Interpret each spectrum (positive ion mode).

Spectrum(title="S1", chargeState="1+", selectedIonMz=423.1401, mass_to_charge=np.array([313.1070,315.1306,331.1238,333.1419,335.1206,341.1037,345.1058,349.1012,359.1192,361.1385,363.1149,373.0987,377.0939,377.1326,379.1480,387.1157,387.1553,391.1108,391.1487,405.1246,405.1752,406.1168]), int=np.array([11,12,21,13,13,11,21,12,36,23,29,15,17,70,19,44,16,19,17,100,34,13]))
Precursor loses CH2O2 to 377.1326. Formula: undetermined. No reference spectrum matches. RT 2.0 min.

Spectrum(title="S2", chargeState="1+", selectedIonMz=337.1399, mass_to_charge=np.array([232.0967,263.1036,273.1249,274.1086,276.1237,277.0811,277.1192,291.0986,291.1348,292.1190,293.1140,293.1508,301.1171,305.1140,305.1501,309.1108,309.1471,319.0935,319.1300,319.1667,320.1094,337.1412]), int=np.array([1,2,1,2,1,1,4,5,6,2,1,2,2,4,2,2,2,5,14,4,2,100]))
Precursor loses CH4O to 305.1140, CH2O2 to 291.1348, C2H6O to 291.0986, C2H4O2 to 277.1192. Formula: undetermined. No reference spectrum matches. RT 1.8 min.

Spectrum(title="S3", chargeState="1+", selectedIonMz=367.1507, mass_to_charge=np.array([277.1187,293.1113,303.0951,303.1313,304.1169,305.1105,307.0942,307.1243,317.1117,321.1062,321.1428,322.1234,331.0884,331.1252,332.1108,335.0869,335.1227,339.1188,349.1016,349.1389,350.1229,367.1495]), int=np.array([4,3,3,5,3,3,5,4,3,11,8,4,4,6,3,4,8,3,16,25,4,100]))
Precursor loses NH3 to 350.1229, H2O to 349.1389, C2H4 to 339.1188, CH4O to 335.1227. Formula: undetermined. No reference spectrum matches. RT 2.1 min.

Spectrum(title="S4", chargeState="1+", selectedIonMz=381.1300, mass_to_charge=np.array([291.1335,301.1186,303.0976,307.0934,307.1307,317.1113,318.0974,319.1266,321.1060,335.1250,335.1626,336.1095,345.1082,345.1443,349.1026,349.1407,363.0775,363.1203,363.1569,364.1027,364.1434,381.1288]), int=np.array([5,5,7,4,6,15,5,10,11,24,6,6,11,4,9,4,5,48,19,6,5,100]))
Likely metal adduct ion. Estimated probability 0.64. RT 1.8 min.

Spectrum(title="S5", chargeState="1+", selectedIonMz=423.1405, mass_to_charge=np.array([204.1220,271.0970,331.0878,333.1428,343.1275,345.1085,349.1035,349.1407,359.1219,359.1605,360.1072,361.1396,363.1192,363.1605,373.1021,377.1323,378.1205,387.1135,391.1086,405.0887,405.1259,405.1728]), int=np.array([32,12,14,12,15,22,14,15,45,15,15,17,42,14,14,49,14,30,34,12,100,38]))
Ion formula probably C22H24NaO7+. RT 2.1 min.

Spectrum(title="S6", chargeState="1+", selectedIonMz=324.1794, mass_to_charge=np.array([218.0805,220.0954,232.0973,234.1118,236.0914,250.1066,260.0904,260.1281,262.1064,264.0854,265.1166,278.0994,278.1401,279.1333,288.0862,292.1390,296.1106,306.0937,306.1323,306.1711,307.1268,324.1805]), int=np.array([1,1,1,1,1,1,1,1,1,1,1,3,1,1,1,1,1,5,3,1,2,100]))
Ion formula probably C17H26NO5+. This spectrum alone may not be enough to confirm it. RT 1.9 min.

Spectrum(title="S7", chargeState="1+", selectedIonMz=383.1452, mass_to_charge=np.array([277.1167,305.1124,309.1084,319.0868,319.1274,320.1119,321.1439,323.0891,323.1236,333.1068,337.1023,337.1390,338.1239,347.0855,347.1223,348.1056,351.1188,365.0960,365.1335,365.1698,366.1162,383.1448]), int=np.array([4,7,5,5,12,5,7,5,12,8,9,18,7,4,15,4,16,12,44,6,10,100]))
Precursor loses H2O to 365.1335, CH4O to 351.1188, 2 H2O to 347.1223, CH2O2 to 337.1390. Tentative formulas, best first: C18H27N2O3S2+ (77% of fragment height). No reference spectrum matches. RT 2.0 min.

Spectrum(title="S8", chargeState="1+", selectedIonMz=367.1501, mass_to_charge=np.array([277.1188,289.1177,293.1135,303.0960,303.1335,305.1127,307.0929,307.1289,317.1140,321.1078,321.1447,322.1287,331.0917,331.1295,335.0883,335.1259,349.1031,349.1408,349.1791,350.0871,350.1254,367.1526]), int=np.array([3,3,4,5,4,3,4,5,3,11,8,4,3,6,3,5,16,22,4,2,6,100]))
Precursor loses CH2O2 to 321.1447, C2H6O to 321.1078, C2H4O2 to 307.1289, CH2O2 + H2O to 303.1335. Formula: undetermined. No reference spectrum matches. RT 1.9 min.

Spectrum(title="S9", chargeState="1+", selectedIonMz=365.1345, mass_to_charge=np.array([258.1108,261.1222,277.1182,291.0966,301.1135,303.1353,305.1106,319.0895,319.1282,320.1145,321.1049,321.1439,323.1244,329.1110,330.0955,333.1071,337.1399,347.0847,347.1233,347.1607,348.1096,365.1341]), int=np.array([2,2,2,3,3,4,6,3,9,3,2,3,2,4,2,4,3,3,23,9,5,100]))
Precursor loses H2O to 347.1233, CH4O to 333.1071, CO2 to 321.1439, CH2O2 to 319.1282. Formula: undetermined. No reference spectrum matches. RT 1.9 min.

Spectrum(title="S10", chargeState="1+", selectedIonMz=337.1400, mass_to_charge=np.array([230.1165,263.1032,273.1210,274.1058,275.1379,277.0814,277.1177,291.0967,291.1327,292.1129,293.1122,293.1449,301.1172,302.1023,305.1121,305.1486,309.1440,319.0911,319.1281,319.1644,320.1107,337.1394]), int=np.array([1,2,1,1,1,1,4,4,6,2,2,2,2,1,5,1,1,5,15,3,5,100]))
Ion formula probably C16H21N2O6+. Estimated probability 0.85. RT 2.0 min.
Peak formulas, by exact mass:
- m/z 230.1165 C14H16NO2+
- m/z 274.1058 C15H16NO4+ loss of CH5NO2
- m/z 275.1379 C15H19N2O3+ loss of CH2O3
- m/z 277.0814 C13H13N2O5+ loss of C3H8O
- m/z 277.1177 C14H17N2O4+ loss of C2H4O2
- m/z 291.0967 C14H15N2O5+ loss of C2H6O
- m/z 291.1327 C15H19N2O4+ loss of CH2O2
- m/z 293.1122 C14H17N2O5+ loss of C2H4O
- m/z 301.1172 C16H17N2O4+ loss of 2 H2O
- m/z 302.1023 C16H16NO5+ loss of H2O + NH3
- m/z 305.1121 C15H17N2O5+ loss of CH4O
- m/z 309.1440 C15H21N2O5+ loss of CO
- m/z 319.1281 C16H19N2O5+ loss of H2O
- m/z 320.1107 C16H18NO6+ loss of NH3
- m/z 337.1394 C16H21N2O6+ precursor

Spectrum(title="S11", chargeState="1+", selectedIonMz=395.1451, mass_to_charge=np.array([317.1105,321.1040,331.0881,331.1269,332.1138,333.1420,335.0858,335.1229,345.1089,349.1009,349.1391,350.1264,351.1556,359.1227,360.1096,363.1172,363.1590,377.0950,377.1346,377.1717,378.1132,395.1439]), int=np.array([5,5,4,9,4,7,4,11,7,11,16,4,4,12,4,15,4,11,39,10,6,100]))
Precursor loses H2O to 377.1346, CH4O to 363.1172, 2 H2O to 359.1227, CH2O2 to 349.1391. Tentative formulas, best first: C19H27N2O3S2+ (57% of fragment height). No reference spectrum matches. RT 2.0 min.

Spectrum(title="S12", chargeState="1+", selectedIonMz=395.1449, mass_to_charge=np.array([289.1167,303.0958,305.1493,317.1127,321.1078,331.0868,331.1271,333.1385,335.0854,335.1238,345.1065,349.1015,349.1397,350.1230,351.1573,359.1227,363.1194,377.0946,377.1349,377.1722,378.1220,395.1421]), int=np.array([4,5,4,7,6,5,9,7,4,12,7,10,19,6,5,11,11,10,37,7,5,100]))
Precursor loses 2 H2O to 359.1227, CH2O2 to 349.1397, C2H6O to 349.1015, C2H4O2 to 335.1238. Tentative formulas, best first: C19H27N2O3S2+ (67% of fragment height). Top candidate: [M+H]+ of C19H26N2O3S2. If C19H27N2O3S2+: assigned ions: 377.1349 C19H25N2O2S2+, 363.1194 C18H23N2O2S2+, 359.1227 C19H23N2OS2+, 350.1230 C18H24NO2S2+, 349.1397 C18H25N2OS2+, 349.1015 C17H21N2O2S2+, 345.1065 C18H21N2OS2+, 335.1238 C17H23N2OS2+, 335.0854 C16H19N2O2S2+, 331.1271 C18H23N2S2+, 321.1078 C16H21N2OS2+, 317.1127 C17H21N2S2+. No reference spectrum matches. RT 1.9 min.

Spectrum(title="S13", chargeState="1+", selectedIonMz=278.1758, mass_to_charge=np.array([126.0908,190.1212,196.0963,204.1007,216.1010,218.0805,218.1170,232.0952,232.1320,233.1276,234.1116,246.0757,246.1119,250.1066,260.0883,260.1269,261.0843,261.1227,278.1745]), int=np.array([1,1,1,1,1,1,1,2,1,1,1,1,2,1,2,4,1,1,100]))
Ion formula probably C16H24NO3+. This scan alone may not settle the call. RT 2.1 min.

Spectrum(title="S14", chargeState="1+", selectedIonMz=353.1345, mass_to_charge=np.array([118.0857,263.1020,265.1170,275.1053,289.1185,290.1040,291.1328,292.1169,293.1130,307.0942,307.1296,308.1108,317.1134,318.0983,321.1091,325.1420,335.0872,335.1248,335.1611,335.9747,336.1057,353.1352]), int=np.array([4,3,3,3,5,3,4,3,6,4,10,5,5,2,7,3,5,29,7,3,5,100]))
Precursor loses 2 H2O to 317.1134, CH2O2 to 307.1296, C2H4O2 to 293.1130, CH2O2 + H2O to 289.1185. Low-mass fragments fit 118.0857 C5H12NO2+. Formula: undetermined. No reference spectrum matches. RT 1.9 min.

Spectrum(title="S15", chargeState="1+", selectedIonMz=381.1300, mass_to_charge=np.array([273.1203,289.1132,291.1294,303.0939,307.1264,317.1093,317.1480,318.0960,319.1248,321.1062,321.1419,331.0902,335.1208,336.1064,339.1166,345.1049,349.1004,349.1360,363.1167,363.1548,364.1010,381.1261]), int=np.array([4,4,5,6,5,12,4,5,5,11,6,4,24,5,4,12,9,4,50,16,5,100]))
Likely metal adduct ion. Estimated probability 0.64. RT 1.8 min.

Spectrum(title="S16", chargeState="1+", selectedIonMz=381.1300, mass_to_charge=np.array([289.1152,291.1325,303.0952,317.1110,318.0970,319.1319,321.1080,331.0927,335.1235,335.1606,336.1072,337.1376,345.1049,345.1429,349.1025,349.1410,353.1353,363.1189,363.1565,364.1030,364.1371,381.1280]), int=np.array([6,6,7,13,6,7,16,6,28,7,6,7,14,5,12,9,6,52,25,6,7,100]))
Likely metal adduct ion. Estimated probability 0.64. RT 2.1 min.

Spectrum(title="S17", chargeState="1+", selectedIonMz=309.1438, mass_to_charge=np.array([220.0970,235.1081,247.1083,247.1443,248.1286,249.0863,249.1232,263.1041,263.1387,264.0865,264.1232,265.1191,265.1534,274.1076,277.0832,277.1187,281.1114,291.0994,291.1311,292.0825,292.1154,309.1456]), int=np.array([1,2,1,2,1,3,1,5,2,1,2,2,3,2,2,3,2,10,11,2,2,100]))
Precursor loses NH3 to 292.1154, C2H4 to 281.1114, CO2 to 265.1534, CH2O2 to 263.1387. Formula: undetermined. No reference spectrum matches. RT 1.8 min.

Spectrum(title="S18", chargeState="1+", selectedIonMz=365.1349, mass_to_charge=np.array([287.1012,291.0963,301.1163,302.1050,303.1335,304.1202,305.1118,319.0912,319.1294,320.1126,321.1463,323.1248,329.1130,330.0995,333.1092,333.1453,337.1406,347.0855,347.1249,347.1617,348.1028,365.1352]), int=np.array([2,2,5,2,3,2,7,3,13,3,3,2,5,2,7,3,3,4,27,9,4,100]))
Ion formula probably C20H22NaO5+. Possibly formed in the source. Estimated probability 0.74. RT 2.1 min.
Peak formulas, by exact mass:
- m/z 303.1335 C19H20NaO2+ loss of CH2O3
- m/z 319.1294 C19H20NaO3+ loss of CH2O2
- m/z 323.1248 C18H20NaO4+ loss of C2H2O
- m/z 333.1092 C19H18NaO4+ loss of CH4O
- m/z 337.1406 C19H22NaO4+ loss of CO
- m/z 347.1249 C20H20NaO4+ loss of H2O
- m/z 365.1352 C20H22NaO5+ precursor

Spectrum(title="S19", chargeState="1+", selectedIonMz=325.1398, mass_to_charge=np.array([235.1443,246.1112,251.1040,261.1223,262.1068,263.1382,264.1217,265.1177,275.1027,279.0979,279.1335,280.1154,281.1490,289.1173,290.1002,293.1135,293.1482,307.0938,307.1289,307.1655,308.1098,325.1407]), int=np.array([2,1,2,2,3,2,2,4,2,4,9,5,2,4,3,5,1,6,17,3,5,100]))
Precursor loses H2O to 307.1289, CH4O to 293.1135, CH2O2 to 279.1335, C2H4O2 to 265.1177. Formula: undetermined. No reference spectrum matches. RT 2.1 min.

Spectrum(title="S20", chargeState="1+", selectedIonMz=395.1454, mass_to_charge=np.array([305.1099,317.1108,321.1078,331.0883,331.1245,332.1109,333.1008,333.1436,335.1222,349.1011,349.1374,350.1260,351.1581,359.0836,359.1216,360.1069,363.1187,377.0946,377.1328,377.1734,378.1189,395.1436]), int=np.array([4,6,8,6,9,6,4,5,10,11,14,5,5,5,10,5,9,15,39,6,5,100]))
Precursor loses NH3 to 378.1189, H2O to 377.1328, CH4O to 363.1187, H2O + NH3 to 360.1069. Formula: undetermined. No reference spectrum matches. RT 1.8 min.

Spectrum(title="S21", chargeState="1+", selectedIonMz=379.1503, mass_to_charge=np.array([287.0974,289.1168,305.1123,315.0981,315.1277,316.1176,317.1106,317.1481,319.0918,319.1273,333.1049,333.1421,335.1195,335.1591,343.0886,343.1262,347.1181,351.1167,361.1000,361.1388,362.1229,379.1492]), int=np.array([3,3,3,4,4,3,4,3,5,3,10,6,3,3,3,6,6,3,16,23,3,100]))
Precursor loses NH3 to 362.1229, H2O to 361.1388, CO2 to 335.1591. Formula: undetermined. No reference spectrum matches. RT 2.0 min.

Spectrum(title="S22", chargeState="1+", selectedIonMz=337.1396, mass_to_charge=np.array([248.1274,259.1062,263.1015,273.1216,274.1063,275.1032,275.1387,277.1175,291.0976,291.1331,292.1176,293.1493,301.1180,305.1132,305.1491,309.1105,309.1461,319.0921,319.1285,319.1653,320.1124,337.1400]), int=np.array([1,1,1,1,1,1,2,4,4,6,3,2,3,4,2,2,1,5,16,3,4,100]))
Ion formula probably C16H21N2O6+. Estimated probability 0.85. RT 2.0 min.
Peak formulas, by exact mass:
- m/z 248.1274 C14H18NO3+ loss of C2H3NO3
- m/z 259.1062 C14H15N2O3+ loss of C2H6O3
- m/z 263.1015 C13H15N2O4+ loss of C3H6O2
- m/z 273.1216 C15H17N2O3+ loss of CH2O2 + H2O
- m/z 274.1063 C15H16NO4+ loss of CH5NO2
- m/z 275.1387 C15H19N2O3+ loss of CH2O3
- m/z 277.1175 C14H17N2O4+ loss of C2H4O2
- m/z 291.0976 C14H15N2O5+ loss of C2H6O
- m/z 291.1331 C15H19N2O4+ loss of CH2O2
- m/z 292.1176 C15H18NO5+ loss of CH3NO
- m/z 293.1493 C15H21N2O4+ loss of CO2
- m/z 301.1180 C16H17N2O4+ loss of 2 H2O
- m/z 305.1132 C15H17N2O5+ loss of CH4O
- m/z 319.1285 C16H19N2O5+ loss of H2O
- m/z 320.1124 C16H18NO6+ loss of NH3
- m/z 337.1400 C16H21N2O6+ precursor

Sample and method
Source given for the study: environmental samples
Acquired on: Q Exactive
Setting: Eastern Tropical North Pacific, deep water (>500 m)
Material: deep seawater dissolved organic matter
Dataset: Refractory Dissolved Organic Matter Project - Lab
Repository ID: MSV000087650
